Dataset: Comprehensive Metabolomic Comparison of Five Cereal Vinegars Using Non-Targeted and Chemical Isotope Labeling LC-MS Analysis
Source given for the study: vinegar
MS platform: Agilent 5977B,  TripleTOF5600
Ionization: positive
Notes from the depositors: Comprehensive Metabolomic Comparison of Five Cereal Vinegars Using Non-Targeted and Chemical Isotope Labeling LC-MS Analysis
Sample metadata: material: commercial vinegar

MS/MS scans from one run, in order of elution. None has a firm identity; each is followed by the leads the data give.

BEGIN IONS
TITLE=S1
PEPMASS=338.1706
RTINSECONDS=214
136.075 100 C8H10NO+
120.082 52
157.084 38
179.090 37
91.054 34 C7H7+
145.084 34
185.075 32
162.062 29
178.086 29 C10H12NO2+ loss of C6H12N2O3
156.080 26 C11H10N+ loss of C5H14N2O5
END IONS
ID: Ion formula probably C16H24N3O5+. The call may need more than this one scan.
Structure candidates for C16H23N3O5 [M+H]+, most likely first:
Val-Gly-Tyr, CC(C)C(N)C(=O)NCC(=O)NC(Cc1ccc(O)cc1)C(=O)O (0.21)
something else (0.79)

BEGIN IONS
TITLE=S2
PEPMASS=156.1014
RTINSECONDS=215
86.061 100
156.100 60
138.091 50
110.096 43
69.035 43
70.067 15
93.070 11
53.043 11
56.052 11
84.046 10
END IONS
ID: Precursor loses H2O to 138.091, CH2O2 to 110.096. Fragments with one fitting formula: 110.096 C7H12N+, 93.070 C7H9+.

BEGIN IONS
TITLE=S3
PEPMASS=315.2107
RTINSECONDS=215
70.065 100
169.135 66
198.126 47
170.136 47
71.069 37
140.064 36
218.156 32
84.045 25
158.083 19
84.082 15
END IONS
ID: Tentatively Pro-Val-Val, CC(C)C(NC(=O)C(NC(=O)C1CCCN1)C(C)C)C(=O)O or a related isomer (C15H27N3O4, [M+H]+). The selected precursor is its M+1 isotope peak.

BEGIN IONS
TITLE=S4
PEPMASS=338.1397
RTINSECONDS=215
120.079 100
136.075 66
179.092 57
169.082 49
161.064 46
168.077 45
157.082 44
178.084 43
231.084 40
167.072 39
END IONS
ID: Ion formula probably C16H21N2O6+. The selected precursor is its M+1 isotope peak.

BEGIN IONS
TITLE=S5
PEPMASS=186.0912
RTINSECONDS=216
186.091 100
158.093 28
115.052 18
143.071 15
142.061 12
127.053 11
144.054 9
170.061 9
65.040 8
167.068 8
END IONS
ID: Likely formula C12H11NO ([M+H]+, ion C12H12NO+).

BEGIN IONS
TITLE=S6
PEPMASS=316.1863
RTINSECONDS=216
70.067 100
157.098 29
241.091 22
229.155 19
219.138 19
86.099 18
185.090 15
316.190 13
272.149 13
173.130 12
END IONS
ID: Ion formula probably C14H26N3O5+.

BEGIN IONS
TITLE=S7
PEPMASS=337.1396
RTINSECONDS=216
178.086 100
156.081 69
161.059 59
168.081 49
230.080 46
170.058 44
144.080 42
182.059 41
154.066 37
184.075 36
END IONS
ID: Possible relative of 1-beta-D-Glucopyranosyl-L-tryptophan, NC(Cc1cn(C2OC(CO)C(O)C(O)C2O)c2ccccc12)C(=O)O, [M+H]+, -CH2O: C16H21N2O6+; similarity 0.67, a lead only. Formula candidates: C16H21N2O6+ (88% of fragment height). Fragments with one fitting formula: 156.081 C11H10N+.

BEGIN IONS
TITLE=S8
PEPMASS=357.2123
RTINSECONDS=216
70.066 100 C4H8N+
357.213 58 precursor
155.081 51 C7H11N2O2+
242.152 43
226.121 27
260.162 22
129.069 21
243.135 17 C11H19N2O4+ loss of C5H10N2O
86.099 16
127.085 15
END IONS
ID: Ion formula probably C16H29N4O5+.

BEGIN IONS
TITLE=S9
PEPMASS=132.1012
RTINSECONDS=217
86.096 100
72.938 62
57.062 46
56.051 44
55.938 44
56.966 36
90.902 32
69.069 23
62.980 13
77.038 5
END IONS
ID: Tentatively Isoleucine, CCC(C)C(N)C(=O)O or a related isomer (C6H13NO2, [M+H]+). Some main peaks are unassigned, so the spectrum may be mixed.

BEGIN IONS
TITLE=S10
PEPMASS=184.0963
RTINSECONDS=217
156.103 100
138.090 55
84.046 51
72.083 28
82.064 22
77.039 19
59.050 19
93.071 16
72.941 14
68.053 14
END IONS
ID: Ion formula probably C9H14NO3+. The call may need more than this one scan.

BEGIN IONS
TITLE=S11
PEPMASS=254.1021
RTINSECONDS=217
136.075 100 C8H10NO+ loss of C4H6O4
91.055 53 C7H7+ loss of C5H9NO5
119.049 28 C8H7O+ loss of C4H9NO4
123.045 16 C7H7O2+ loss of C5H9NO3
165.053 14
208.099 13
95.050 12 C6H7O+ loss of C6H9NO4
147.045 10 C9H7O2+ loss of C3H9NO3
77.042 10
107.049 7 C7H7O+ loss of C5H9NO4
END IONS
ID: Tentatively N-Lactoyl-tyrosine (N-Lac-Tyr), CC(O)C(=O)NC(Cc1ccc(O)cc1)C(=O)O (C12H15NO5, [M+H]+). Class: Carboxylic acids and derivatives.
Structure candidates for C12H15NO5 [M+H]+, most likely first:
N-Lactoyl-tyrosine (N-Lac-Tyr), CC(O)C(=O)NC(Cc1ccc(O)cc1)C(=O)O (0.65)
something else (0.35)

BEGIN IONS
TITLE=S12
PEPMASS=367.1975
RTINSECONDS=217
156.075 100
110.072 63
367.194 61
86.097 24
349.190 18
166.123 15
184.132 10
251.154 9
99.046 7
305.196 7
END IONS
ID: Precursor loses H2O to 349.190. Fragments with one fitting formula: 86.097 C5H12N+.

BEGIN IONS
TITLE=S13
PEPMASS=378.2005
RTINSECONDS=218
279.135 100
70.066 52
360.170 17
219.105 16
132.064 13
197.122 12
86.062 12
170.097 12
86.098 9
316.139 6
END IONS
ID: Fragments with one fitting formula: 170.097 C12H12N+, 70.066 C4H8N+.

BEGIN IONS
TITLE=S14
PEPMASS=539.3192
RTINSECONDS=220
244.129 100 C10H18N3O4+
539.318 96 precursor
197.129 19 C10H17N2O2+
169.133 16
147.076 16 C5H11N2O3+
70.067 12
227.104 8
343.202 7 C20H27N2O3+ loss of C5H16N4O4
130.050 7 C5H8NO3+
296.197 4 C15H26N3O3+
END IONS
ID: Tentatively CC(C)C(N)C(=O)N1CCCC1C(=O)NC(C(=O)N1CCCC1C(=O)NC(CCC(N)=O)C(=O)O)C(C)C or a related isomer (C25H42N6O7, [M+H]+). Class: Carboxylic acids and derivatives.
Structure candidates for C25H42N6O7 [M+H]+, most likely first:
CC(C)C(N)C(=O)N1CCCC1C(=O)NC(C(=O)N1CCCC1C(=O)NC(CCC(N)=O)C(=O)O)C(C)C (0.63)
something else (0.37)

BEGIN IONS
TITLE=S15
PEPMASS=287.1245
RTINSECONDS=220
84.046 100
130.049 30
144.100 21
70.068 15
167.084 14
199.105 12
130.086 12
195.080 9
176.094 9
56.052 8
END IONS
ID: Precursor loses C8H13NO5 to 84.046. Fragments with one fitting formula: 84.046 C4H6NO+.

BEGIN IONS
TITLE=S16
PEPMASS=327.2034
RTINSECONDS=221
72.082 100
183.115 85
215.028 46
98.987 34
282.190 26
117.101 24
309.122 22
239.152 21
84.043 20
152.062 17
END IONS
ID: Ion formula probably C15H27N4O4+. This ion alone may not settle the call.

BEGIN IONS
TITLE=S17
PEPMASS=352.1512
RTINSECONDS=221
120.080 100 C8H10N+
166.086 63 C9H12NO2+ loss of C7H10N2O4
223.108 33 C11H15N2O3+ loss of C5H7NO3
177.101 28 C10H13N2O+ loss of C6H9NO5
141.064 16
187.074 15 C10H9N3O+•
84.046 14
159.076 11 C6H11N2O3+ loss of C10H11NO3
124.038 9
130.047 9
END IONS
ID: Tentatively Glu-Gly-Phe, NC(CCC(=O)O)C(=O)NCC(=O)NC(Cc1ccccc1)C(=O)O or a related isomer (C16H21N3O6, [M+H]+).
Structure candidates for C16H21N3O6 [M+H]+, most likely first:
Glu-Gly-Phe, NC(CCC(=O)O)C(=O)NCC(=O)NC(Cc1ccccc1)C(=O)O (0.22)
NC(CCC(=O)NCC(=O)NC(Cc1ccccc1)C(=O)O)C(=O)O (in silico) (0.06)
something else (0.72)

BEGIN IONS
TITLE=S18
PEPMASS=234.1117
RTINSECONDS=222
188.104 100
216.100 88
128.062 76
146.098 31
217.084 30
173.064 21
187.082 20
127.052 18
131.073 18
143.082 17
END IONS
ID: Unknown.

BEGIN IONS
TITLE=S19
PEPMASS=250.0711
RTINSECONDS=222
148.077 100 C9H10NO+ loss of C3H2O4
120.082 95
176.070 78 C10H10NO2+ loss of C2H2O3
194.083 72 C10H12NO3+ loss of C2O2
130.066 39 C9H8N+ loss of C3H4O5
222.071 28
166.092 26
80.050 20 C5H6N+ loss of C7H6O5
65.041 20
103.057 19
END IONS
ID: Likely formula C12H11NO5 ([M+H]+, ion C12H12NO5+).

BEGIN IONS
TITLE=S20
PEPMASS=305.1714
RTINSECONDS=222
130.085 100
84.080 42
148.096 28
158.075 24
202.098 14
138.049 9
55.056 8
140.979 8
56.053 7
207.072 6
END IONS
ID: Formula candidates: C13H25N2O6+ (43% of fragment height). Fragments with one fitting formula: 148.096 C6H14NO3+, 84.080 C5H10N+.

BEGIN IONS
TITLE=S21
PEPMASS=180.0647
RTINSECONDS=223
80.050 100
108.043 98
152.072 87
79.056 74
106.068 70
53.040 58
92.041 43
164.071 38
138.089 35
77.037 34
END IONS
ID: Likely formula C9H9NO3 ([M+H]+, ion C9H10NO3+).

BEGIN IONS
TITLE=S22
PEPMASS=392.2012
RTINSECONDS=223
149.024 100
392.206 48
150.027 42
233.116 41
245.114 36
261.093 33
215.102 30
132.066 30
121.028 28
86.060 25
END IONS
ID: Fragments with one fitting formula: 132.066 C5H10NO3+, 86.060 C4H8NO+.

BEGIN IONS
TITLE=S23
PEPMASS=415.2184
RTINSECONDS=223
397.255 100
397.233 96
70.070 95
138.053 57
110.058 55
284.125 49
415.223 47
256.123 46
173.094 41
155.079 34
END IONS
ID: No confident match or formula.

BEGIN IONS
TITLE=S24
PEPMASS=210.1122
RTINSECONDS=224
96.045 100 C5H6NO+ loss of C6H10O2
210.112 44 precursor
73.030 14
68.052 12
55.021 11
69.072 10
78.035 8
73.066 4 C4H9O+ loss of C7H7NO2
55.058 4
END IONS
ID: Ion formula probably C11H16NO3+. The call may need more than this one scan.

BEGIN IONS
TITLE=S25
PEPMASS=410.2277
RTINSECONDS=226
185.166 100 C10H21N2O+
86.096 43 C5H12N+
410.225 39 precursor
72.080 19 C4H10N+
152.071 17 C8H10NO2+
392.134 16
181.057 15
293.094 14
164.071 14 C9H10NO2+
164.096 14
END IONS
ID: Ion formula probably C20H32N3O6+.

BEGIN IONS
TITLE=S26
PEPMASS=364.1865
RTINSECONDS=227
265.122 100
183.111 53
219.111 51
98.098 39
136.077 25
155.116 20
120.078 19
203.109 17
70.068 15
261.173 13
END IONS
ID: No annotation.

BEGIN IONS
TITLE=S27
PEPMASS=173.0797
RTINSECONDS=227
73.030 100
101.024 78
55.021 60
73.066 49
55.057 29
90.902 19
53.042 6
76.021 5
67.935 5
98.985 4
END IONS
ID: Fragments with one fitting formula: 101.024 C4H5O3+, 73.066 C4H9O+.

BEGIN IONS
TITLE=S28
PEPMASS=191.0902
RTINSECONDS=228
101.024 100 C4H5O3+ loss of C4H10O2
73.031 54
55.056 33
55.021 29
73.065 28 C4H9O+ loss of C4H6O4
161.104 7
56.967 4
END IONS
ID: Ion formula probably C8H15O5+. This ion alone may not settle the call.

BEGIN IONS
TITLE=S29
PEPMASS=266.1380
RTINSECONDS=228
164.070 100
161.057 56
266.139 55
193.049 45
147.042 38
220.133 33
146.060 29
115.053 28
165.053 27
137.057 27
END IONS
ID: Ion formula probably C14H20NO4+. The call may need more than this one scan.

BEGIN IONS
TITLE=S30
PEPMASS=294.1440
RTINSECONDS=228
120.081 100 C8H10N+ loss of C6H10N2O4
166.086 51 C9H12NO2+ loss of C5H8N2O2
101.071 24 C4H9N2O+ loss of C10H11NO3
103.053 10 C8H7+ loss of C6H13N3O4
237.122 6 C12H17N2O3+ loss of C2H3NO
276.107 4
91.056 4
93.068 4
133.088 4
129.064 4
END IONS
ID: [M+H]+ of C14H19N3O4; probably Ala-Gly-Phe, CC(N)C(=O)NCC(=O)NC(Cc1ccccc1)C(=O)O or a near isomer. Class: Polypeptides.
Structure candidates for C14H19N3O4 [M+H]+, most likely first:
Ala-Gly-Phe, CC(N)C(=O)NCC(=O)NC(Cc1ccccc1)C(=O)O (0.73)
something else (0.27)
